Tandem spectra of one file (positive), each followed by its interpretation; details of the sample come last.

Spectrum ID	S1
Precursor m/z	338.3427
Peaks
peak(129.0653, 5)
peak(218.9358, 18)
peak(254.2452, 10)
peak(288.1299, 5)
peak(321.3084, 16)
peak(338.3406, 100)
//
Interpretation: Tentative composition C22H44NO+. It comes off at 505 s.

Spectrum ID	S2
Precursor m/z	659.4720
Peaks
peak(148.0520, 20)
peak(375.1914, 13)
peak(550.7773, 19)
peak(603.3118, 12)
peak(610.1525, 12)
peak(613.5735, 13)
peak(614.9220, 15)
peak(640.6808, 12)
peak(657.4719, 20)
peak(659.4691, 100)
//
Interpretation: Tentative composition C34H68NaO10+. Another ion of the same compound would help confirm this. Much of the strong signal is not assigned to this ion. It comes off at 490 s.

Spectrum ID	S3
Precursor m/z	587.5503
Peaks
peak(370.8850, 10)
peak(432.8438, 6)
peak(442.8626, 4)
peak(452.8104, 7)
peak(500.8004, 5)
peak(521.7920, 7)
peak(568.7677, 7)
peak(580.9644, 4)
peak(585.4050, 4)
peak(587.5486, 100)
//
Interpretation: Ion formula C36H72N2NaO2+; adduct and structure open. Another ion of the same compound would help confirm this. It comes off at 509 s.

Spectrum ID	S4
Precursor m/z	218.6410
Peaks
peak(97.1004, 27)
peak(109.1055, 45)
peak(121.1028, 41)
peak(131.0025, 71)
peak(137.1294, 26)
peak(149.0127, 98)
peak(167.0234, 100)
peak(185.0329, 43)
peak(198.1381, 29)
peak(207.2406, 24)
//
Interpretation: No confident match or formula. It comes off at 442 s.

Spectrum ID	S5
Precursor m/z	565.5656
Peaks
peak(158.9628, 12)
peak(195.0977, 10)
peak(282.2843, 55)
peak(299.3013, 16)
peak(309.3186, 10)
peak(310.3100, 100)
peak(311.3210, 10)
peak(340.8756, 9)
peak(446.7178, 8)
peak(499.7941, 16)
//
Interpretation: [M+H]+ of C36H72N2O2; a weak lead is N-[2-(hexadecanoylamino)ethyl]octadecanamide, CCCCCCCCCCCCCCCCCC(=O)NCCNC(=O)CCCCCCCCCCCCCCC or something close to it. A better scan would help confirm this. Confidence 0.60. It comes off at 522 s.
Fragment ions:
- 309.3186: C21H41O+
- 310.3100: C20H40NO+
Ranked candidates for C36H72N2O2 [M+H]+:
- N-[2-(hexadecanoylamino)ethyl]octadecanamide, CCCCCCCCCCCCCCCCCC(=O)NCCNC(=O)CCCCCCCCCCCCCCC: 0.60
- something else: 0.40

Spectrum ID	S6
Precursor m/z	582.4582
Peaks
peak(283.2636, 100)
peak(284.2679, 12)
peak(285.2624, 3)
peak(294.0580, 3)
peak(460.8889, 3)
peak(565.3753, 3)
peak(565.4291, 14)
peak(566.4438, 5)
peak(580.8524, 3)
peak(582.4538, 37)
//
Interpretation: [M+NH4]+ of C30H60O9; probably CCCCCCCCCCCCCCCC(=O)OCCOCCOCCOCCOCCOCCOCCO or a near isomer. Confidence 0.71. It comes off at 455 s.
Fragment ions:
- 283.2636: C18H35O2+
- 565.4291: C30H61O9+
- 582.4538: precursor
Ranked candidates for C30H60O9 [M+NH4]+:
- CCCCCCCCCCCCCCCC(=O)OCCOCCOCCOCCOCCOCCOCCO: 0.71
- something else: 0.29

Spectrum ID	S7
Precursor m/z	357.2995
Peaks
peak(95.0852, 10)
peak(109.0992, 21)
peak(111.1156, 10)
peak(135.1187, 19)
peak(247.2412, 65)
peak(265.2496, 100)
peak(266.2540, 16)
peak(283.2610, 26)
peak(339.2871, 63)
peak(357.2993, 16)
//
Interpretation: Ion formula C21H41O4+; adduct and structure open. Confidence 1.00. It comes off at 441 s.
Fragment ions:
- 95.0852: C7H11+
- 111.1156: C8H15+
- 135.1187: C10H15+
- 247.2412: C18H31+
- 283.2610: C18H35O2+
- 339.2871: C21H39O3+
- 357.2993: precursor

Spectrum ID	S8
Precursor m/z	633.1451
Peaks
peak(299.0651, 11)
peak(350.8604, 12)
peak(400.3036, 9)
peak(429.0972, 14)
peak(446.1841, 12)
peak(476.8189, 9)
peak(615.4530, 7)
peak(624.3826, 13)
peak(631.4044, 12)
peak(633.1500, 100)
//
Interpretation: Tentative composition C27H30NaO16+. A better scan would help confirm this. It comes off at 491 s.

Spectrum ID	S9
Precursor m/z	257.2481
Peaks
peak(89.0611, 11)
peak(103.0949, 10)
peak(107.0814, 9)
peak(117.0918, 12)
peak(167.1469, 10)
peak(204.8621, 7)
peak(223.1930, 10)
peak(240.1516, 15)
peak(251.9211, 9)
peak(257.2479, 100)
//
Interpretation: Ion formula C16H33O2+; adduct and structure open. A better scan would help confirm this. It comes off at 456 s.

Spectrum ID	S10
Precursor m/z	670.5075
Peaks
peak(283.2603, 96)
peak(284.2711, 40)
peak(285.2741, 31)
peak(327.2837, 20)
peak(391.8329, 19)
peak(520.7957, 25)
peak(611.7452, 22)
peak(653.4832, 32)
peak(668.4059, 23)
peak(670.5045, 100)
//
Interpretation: Ion formula C34H72NO11+; adduct and structure open. A better scan would help confirm this. It comes off at 454 s.

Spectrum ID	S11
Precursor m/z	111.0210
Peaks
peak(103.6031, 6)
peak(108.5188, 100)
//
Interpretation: Tentative composition C2H8O3P+. A better scan would help confirm this. Much of the strong signal is not assigned to this ion. It comes off at 493 s.

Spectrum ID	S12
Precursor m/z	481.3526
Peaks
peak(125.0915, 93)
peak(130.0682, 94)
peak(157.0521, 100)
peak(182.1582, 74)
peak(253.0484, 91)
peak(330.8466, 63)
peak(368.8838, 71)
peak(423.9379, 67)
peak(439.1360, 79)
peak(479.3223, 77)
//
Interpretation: Ion formula C26H50NaO6+; adduct and structure open. Another ion of the same compound would help confirm this. It comes off at 468 s.

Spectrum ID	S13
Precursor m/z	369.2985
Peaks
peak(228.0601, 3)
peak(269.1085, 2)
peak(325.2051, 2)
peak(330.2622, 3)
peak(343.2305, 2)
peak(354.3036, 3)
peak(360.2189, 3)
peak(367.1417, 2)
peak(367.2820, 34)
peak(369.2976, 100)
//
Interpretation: Tentative composition C22H41O4+. A better scan would help confirm this. It comes off at 444 s.

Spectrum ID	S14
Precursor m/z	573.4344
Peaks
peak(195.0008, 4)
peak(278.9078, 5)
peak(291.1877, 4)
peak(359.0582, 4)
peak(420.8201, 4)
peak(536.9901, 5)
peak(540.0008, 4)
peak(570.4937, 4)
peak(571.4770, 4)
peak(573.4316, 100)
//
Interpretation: Ion formula C30H62NaO8+; adduct and structure open. Another ion of the same compound would help confirm this. It comes off at 477 s.

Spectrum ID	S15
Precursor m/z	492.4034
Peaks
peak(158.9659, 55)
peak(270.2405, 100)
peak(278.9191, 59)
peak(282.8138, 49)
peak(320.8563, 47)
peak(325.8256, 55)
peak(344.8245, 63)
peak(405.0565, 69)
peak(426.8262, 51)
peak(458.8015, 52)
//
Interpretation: Tentative composition C28H55NNaO4+. A better scan would help confirm this. Much of the strong signal is not assigned to this ion. It comes off at 515 s.

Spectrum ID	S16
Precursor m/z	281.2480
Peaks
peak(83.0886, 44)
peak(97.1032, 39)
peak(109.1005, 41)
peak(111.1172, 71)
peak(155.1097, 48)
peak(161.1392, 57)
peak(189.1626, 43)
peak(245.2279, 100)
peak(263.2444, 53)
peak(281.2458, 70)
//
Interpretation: Tentative composition C18H33O2+. Much of the strong signal is not assigned to this ion. It comes off at 447 s.

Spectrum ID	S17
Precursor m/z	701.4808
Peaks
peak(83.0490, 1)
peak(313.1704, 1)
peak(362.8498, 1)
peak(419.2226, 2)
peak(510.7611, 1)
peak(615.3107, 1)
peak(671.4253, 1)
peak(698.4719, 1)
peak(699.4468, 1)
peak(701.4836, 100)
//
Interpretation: Tentative composition C36H70NaO11+. Another ion of the same compound would help confirm this. It comes off at 461 s.

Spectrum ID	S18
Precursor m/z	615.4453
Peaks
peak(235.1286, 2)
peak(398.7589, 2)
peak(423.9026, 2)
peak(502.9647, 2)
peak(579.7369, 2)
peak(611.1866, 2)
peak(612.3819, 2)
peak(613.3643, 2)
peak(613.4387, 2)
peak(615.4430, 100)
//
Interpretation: Ion formula C32H64NaO9+; adduct and structure open. Another ion of the same compound would help confirm this. It comes off at 488 s.

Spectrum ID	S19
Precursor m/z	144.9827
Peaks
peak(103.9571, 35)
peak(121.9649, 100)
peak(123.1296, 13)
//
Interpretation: Likely inorganic or metal-containing ion. A better scan would help confirm this. Confidence 0.75. It comes off at 485 s.

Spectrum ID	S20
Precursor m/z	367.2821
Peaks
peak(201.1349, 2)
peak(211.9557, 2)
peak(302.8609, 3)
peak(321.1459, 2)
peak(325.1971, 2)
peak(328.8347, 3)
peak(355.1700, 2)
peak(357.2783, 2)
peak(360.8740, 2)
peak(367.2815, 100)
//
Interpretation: Tentative composition C20H40NaO4+. Another ion of the same compound would help confirm this. It comes off at 444 s.

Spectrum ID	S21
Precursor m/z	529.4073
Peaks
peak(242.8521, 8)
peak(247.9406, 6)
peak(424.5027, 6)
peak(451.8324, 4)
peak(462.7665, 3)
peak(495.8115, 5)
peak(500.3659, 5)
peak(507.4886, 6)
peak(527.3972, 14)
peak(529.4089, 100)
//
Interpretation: Tentative composition C28H58NaO7+. Another ion of the same compound would help confirm this. It comes off at 478 s.

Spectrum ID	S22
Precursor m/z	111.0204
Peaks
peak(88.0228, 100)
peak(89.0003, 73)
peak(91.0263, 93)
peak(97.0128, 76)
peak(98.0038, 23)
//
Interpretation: Tentative composition C2H8O3P+. Much of the strong signal is not assigned to this ion. It comes off at 505 s.

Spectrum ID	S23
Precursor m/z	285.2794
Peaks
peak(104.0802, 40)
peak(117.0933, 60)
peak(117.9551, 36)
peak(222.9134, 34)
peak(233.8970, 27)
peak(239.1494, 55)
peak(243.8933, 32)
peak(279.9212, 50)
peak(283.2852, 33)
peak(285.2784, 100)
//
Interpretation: Tentative composition C18H37O2+. A better scan would help confirm this. Much of the strong signal is not assigned to this ion. It comes off at 490 s.

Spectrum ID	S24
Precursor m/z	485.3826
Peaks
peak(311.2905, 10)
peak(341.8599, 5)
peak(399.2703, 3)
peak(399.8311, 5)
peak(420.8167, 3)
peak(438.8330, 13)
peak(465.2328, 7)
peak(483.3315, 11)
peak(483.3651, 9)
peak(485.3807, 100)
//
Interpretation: Tentative composition C26H54NaO6+. Another ion of the same compound would help confirm this. It comes off at 480 s.

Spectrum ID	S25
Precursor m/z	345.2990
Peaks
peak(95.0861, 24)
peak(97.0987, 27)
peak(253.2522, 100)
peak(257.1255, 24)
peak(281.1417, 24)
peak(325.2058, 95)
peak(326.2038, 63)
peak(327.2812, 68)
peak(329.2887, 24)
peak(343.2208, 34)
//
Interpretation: Tentative composition C20H41O4+. Much of the strong signal is not assigned to this ion. It comes off at 447 s.

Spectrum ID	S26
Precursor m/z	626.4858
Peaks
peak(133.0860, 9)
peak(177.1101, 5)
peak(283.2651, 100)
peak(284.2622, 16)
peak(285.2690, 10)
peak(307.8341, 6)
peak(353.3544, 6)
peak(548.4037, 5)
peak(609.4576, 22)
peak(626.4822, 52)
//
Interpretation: [M+NH4]+ of C32H64O10; a weak lead is CCCCCCCCCCCCCCCC(=O)OCCOCCOCCOCCOCCOCCOCCOCCO or something close to it. A better scan would help confirm this. Confidence 0.64. It comes off at 455 s.
Fragment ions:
- 133.0860: C6H13O3+
- 283.2651: C18H35O2+
- 609.4576: C32H65O10+
- 626.4822: precursor
Ranked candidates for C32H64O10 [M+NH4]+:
- CCCCCCCCCCCCCCCC(=O)OCCOCCOCCOCCOCCOCCOCCOCCO: 0.64
- something else: 0.36

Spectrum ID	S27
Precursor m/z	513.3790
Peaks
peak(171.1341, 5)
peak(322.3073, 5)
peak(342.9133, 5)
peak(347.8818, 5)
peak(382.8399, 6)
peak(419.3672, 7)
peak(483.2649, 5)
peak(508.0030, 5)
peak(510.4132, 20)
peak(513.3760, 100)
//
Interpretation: Ion formula C27H54NaO7+; adduct and structure open. Another ion of the same compound would help confirm this. It comes off at 470 s.

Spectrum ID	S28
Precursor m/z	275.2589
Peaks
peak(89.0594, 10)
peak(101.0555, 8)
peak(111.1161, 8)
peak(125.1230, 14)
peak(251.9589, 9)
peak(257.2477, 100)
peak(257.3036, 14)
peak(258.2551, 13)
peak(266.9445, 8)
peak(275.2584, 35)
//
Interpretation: Likely formula C16H34O3 ([M+H]+, ion C16H35O3+). A better scan would help confirm this. Confidence 0.80. It comes off at 457 s.
Fragment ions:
- 111.1161: C8H15+
- 257.2477: C16H33O2+
- 275.2584: precursor

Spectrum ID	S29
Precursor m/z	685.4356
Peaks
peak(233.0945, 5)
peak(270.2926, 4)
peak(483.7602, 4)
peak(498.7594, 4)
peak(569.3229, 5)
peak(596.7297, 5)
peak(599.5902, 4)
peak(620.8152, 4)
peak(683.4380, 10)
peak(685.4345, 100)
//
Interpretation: Ion formula C42H63NaO4P+; adduct and structure open. Another ion of the same compound would help confirm this. It comes off at 525 s.

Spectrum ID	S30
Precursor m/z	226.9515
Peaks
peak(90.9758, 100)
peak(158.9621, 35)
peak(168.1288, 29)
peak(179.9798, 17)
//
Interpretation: Likely salt cluster ion: C3HO4F3Na3+. A better scan would help confirm this. Confidence 0.95. It comes off at 521 s.

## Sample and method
Organism: Homo sapiens
Mass spectrometer: maXis
Clinical group: healthy
Material: facial skin swab
Method: C18 reverse phase, ESI positive, maXis
Extract: ethanol-water 1:1
Dataset: Shiseido skin samples
Repository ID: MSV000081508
